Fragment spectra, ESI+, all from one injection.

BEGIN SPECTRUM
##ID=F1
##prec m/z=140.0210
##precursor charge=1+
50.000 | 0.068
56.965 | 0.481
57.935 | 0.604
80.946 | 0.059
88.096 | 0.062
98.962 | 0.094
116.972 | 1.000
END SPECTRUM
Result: Reads as inorganic or metal-containing ion. (p = 0.80). Retention time: 623 s.

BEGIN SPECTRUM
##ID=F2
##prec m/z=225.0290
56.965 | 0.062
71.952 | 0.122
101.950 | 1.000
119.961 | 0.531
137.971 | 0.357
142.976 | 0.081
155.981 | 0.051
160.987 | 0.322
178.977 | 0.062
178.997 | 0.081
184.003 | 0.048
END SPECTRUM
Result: Reads as inorganic or metal-containing ion. (p = 0.80). Retention time: 623 s.

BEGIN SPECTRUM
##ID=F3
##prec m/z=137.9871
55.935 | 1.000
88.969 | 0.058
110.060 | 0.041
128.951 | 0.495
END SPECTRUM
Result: Reads as inorganic or metal-containing ion. (p = 0.80). Retention time: 623 s.

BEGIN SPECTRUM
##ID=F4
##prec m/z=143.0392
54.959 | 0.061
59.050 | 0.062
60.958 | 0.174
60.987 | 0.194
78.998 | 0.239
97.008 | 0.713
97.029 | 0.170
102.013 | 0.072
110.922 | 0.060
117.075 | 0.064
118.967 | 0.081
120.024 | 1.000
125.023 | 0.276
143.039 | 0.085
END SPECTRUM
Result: Unassigned. Retention time: 625 s.

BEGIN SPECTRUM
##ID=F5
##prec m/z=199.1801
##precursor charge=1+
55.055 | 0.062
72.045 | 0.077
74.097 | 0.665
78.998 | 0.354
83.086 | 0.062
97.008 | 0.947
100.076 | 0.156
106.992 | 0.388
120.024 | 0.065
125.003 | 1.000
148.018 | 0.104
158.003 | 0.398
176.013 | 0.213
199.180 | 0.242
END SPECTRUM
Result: Likely formula C11H22N2O ([M+H]+, ion C11H23N2O+). Some main peaks are unassigned, so the spectrum may be mixed. Retention time: 625 s.

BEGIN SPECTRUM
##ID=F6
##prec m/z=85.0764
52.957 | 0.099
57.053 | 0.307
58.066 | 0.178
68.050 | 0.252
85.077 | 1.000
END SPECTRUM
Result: Likely formula C4H8N2 ([M+H]+, ion C4H9N2+). (p = 0.87). Retention time: 625 s.
Assigned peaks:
- 58.066 C3H8N+ (HCN lost)
- 68.050 C4H6N+ (NH3 lost)
- 85.077 C4H9N2+ precursor

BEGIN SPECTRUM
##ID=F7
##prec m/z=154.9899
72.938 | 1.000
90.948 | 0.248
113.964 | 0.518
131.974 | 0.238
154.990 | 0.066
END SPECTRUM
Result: Reads as inorganic or metal-containing ion. (p = 0.80). Retention time: 628 s.

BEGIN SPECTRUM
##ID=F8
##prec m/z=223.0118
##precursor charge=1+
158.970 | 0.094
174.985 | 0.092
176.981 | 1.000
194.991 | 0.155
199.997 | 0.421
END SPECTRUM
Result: Reads as metal adduct ion. (p = 0.66). Retention time: 629 s.

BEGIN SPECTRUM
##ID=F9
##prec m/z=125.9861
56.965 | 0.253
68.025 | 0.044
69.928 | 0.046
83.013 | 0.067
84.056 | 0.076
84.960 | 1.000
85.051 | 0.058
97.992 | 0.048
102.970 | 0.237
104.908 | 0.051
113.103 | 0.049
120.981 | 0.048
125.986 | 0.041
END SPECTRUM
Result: Likely calcium adduct ion: CaC3H4NO2+. (p = 0.65). Retention time: 629 s.

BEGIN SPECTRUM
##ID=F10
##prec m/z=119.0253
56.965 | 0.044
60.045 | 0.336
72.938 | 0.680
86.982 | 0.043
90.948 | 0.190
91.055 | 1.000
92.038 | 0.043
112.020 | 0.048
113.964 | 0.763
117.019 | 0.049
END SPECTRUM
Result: Reads as inorganic or metal-containing ion. This scan alone may not settle the call. (p = 0.78). Retention time: 630 s.

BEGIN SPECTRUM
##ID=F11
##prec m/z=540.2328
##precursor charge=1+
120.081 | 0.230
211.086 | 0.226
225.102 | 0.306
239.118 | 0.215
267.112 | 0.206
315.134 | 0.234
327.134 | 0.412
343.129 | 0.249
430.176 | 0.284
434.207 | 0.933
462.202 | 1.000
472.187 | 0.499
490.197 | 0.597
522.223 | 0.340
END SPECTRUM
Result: Likely formula C28H33N3O8 ([M+H]+, ion C28H34N3O8+). (p = 0.80). Retention time: 630 s.
Assigned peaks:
- 120.081 C8H10N+
- 211.086 C13H11N2O+
- 239.118 C15H15N2O+
- 267.112 C16H15N2O2+
- 315.134 C17H19N2O4+
- 327.134 C18H19N2O4+
- 343.129 C18H19N2O5+ (C10H15NO3 lost)
- 430.176 C25H24N3O4+ (C3H10O4 lost)
- 434.207 C25H28N3O4+ (C3H6O4 lost)
- 472.187 C27H26N3O5+ (CH8O3 lost)
- 490.197 C27H28N3O6+ (CH6O2 lost)
- 522.223 C28H32N3O7+ (H2O lost)

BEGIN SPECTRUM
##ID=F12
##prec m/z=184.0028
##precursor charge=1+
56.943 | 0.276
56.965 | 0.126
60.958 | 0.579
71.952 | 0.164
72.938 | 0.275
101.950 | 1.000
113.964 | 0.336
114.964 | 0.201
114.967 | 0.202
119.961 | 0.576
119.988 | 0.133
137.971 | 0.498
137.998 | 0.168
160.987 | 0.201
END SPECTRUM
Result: Reads as inorganic or metal-containing ion. (p = 0.80). Retention time: 631 s.

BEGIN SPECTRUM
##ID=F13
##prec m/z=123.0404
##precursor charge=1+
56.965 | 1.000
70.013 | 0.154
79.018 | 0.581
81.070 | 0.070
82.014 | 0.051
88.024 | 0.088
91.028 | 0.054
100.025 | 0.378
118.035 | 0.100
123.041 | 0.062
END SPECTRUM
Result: Not annotated. Retention time: 631 s.

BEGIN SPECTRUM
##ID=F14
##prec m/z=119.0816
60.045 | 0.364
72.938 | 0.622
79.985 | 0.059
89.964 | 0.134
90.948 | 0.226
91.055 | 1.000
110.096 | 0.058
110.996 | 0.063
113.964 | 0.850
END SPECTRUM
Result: Best ion formula, uncertain: C4H11N2O2+. Some main peaks are unassigned, so the spectrum may be mixed. Retention time: 632 s.

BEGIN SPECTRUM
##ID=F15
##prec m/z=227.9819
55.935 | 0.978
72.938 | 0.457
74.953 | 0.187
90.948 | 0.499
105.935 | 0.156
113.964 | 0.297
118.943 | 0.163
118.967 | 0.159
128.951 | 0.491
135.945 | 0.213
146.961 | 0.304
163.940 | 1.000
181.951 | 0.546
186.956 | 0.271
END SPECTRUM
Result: Reads as inorganic or metal-containing ion. (p = 0.80). Retention time: 634 s.

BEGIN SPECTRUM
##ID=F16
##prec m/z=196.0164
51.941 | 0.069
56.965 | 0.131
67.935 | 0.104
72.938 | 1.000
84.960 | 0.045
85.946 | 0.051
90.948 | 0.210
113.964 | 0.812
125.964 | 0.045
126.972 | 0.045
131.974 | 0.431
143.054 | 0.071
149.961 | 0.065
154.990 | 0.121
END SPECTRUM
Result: Reads as inorganic or metal-containing ion. (p = 0.80). Retention time: 634 s.

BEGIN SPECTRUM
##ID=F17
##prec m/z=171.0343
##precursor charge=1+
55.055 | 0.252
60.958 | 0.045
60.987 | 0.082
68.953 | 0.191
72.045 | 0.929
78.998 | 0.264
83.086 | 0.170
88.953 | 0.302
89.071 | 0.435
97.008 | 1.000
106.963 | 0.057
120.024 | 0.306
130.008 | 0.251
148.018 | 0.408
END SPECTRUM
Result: Small ions: 55.055 C4H7+. Retention time: 634 s.

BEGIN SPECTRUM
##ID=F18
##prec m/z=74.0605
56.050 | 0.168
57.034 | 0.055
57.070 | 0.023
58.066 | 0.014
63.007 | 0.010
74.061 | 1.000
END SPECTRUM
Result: Best ion formula, uncertain: C3H8NO+. (p = 0.89). Retention time: 637 s.
Chance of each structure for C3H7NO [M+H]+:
- 2-aminoprop-2-en-1-ol, C=C(N)CO (15%)
- N-Methylacetamide, CNC(C)=O (11%)
- Propanamide, CCC(N)=O (9%)
- 3-aminoprop-2-en-1-ol, NC=CCO (8%)
- Aminoacetone, CC(=O)CN (7%)
- other (50%)
Assigned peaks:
- 56.050 C3H6N+ (H2O lost)
- 57.034 C3H5O+ (NH3 lost)
- 74.061 C3H8NO+ precursor

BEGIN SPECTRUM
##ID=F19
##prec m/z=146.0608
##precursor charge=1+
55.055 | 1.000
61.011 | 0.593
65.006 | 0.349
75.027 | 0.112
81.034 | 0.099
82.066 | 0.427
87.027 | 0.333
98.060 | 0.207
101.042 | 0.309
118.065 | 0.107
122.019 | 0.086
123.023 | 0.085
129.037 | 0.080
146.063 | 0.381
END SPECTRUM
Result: Likely formula C6H11NOS ([M+H]+, ion C6H12NOS+). (p = 0.70). Retention time: 638 s.
Assigned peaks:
- 55.055 C4H7+ (C2H5NOS lost)
- 61.011 C2H5S+ (C4H7NO lost)
- 65.006 CH5OS+ (C5H7N lost)
- 75.027 C3H7S+ (C3H5NO lost)
- 81.034 C5H5O+ (CH7NS lost)
- 82.066 C5H8N+ (CH4OS lost)
- 87.027 C4H7S+ (C2H5NO lost)
- 98.060 C5H8NO+ (CH4S lost)
- 101.042 C5H9S+ (CH3NO lost)
- 129.037 C6H9OS+ (NH3 lost)
- 146.063 C6H12NOS+ precursor

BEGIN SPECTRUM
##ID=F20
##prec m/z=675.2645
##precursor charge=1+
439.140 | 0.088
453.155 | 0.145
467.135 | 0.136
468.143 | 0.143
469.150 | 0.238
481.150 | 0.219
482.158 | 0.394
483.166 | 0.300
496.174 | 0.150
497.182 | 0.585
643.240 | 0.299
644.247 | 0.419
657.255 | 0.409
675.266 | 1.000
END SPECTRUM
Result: Candidate ion formulas, none certain: C34H43O14+ (score 0.72, explains 100%); C35H39N4O10+ (score 0.23, explains 100%). If right, neutral C34H42O14, [M+H]+. If C34H43O14+: fragments: 657.255 C34H41O13+, 643.240 C33H39O13+, 497.182 C27H29O9+, 483.166 C26H27O9+, 481.150 C26H25O9+, 469.150 C25H25O9+, 467.135 C25H23O9+, 453.155 C25H25O8+, 439.140 C24H23O8+. Mass differences fit H2O to 657.255, CH4O to 643.240. Retention time: 639 s.

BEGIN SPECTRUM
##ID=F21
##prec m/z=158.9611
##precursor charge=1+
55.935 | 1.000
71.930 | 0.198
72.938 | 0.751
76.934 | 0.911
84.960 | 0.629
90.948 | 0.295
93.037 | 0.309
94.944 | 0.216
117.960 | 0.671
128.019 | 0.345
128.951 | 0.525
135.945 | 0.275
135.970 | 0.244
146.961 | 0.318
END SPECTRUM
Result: Reads as inorganic or metal-containing ion. (p = 0.80). Retention time: 640 s.

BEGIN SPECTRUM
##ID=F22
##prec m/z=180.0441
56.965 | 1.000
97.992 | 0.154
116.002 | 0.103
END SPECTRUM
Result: Likely calcium adduct ion: CaC6H10N3O+. (p = 0.90). Retention time: 641 s.

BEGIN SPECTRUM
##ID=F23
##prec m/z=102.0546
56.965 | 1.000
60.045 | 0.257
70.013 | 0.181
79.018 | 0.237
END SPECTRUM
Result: Likely formula C4H7NO2 ([M+H]+, ion C4H8NO2+). Some main peaks are unassigned, so the spectrum may be mixed. Retention time: 642 s.

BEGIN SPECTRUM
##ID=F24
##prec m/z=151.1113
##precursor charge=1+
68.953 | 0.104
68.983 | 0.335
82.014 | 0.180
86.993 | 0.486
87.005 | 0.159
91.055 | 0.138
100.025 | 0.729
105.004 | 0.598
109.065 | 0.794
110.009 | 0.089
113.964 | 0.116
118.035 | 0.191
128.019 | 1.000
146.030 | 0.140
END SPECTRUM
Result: Likely formula C10H14O ([M+H]+, ion C10H15O+). Some main peaks are unassigned, so the spectrum may be mixed. Retention time: 642 s.

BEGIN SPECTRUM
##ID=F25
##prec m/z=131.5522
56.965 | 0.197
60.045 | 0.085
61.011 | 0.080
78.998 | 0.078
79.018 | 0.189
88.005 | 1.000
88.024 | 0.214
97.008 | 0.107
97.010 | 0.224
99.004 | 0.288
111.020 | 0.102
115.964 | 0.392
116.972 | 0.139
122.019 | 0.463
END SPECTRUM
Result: Not annotated. Retention time: 643 s.

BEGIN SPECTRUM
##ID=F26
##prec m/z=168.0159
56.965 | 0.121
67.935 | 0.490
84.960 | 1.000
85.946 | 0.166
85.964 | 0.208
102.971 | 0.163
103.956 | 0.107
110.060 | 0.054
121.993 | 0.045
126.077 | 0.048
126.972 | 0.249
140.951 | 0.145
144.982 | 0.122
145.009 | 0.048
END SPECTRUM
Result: Reads as inorganic or metal-containing ion. (p = 0.80). Retention time: 644 s.

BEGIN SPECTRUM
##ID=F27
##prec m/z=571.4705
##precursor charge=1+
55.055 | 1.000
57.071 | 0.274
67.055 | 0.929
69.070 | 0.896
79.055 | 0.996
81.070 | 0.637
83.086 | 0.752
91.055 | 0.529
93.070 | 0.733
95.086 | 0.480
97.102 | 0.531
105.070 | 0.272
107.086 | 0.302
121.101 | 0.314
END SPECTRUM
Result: Best ion formula, uncertain: C37H63O4+. (p = 0.73). Retention time: 646 s.
Assigned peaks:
- 55.055 C4H7+
- 57.071 C4H9+
- 67.055 C5H7+
- 69.070 C5H9+
- 79.055 C6H7+
- 81.070 C6H9+
- 83.086 C6H11+
- 91.055 C7H7+
- 93.070 C7H9+
- 95.086 C7H11+
- 97.102 C7H13+
- 105.070 C8H9+
- 107.086 C8H11+
- 121.101 C9H13+

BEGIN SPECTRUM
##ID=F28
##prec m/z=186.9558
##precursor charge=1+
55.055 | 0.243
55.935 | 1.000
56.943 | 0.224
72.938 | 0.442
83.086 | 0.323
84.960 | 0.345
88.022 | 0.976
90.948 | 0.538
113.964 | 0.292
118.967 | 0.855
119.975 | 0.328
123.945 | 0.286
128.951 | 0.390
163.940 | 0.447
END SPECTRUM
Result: Reads as inorganic or metal-containing ion. (p = 0.80). Retention time: 646 s.

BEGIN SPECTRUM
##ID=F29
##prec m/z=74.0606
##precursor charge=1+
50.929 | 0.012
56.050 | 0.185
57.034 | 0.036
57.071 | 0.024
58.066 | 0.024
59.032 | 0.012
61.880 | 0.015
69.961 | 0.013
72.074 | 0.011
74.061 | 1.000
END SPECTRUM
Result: Best ion formula, uncertain: C3H8NO+. (p = 0.89). Retention time: 647 s.
Chance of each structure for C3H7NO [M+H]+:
- 2-aminoprop-2-en-1-ol, C=C(N)CO (15%)
- N-Methylacetamide, CNC(C)=O (11%)
- Propanamide, CCC(N)=O (9%)
- 3-aminoprop-2-en-1-ol, NC=CCO (8%)
- Aminoacetone, CC(=O)CN (7%)
- other (50%)
Assigned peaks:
- 56.050 C3H6N+ (H2O lost)
- 57.034 C3H5O+ (NH3 lost)
- 74.061 C3H8NO+ precursor

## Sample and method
Organism: Arabidopsis thaliana
Mass spectrometer: Q Exactive
Sample metadata: treatment: wounding; genotype: sulfotransferase 2a mutant; setting: ambient light; extract: methanol-water (1:1); material: leaves; method: C18 reverse phase, positive ESI, Q Exactive; time: 6 h after wounding
Project: Athaliana WT mutant 0-6h positive mode
